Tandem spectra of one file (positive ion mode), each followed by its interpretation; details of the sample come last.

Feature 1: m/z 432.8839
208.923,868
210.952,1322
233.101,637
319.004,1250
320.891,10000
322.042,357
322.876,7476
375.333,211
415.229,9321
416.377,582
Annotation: Likely inorganic or metal-containing ion. This scan alone may not settle the call. RT = 1843 s

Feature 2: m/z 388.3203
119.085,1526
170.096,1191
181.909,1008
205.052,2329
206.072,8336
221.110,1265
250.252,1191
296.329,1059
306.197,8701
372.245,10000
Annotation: Best ion formula, uncertain: C25H42NO2+. This scan alone may not settle the call. RT = 1815 s

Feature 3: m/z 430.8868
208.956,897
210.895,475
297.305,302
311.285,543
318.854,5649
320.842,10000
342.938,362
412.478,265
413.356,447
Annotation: Likely inorganic or metal-containing ion. This scan alone may not settle the call. RT = 1830 s

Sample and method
Source: Mus musculus
Instrument: LTQ Orbitrap Velos
Preparation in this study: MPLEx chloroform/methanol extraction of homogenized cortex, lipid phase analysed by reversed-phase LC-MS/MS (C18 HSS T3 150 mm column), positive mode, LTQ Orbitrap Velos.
Sample: extract: MPLEx chloroform/methanol, lipid phase; treatment: West Nile virus E218A mutant; strain: C57BL/6J; method: LC-MS/MS lipidomics, positive mode, C18 150 mm; material: brain cortex; time: 4 days
Data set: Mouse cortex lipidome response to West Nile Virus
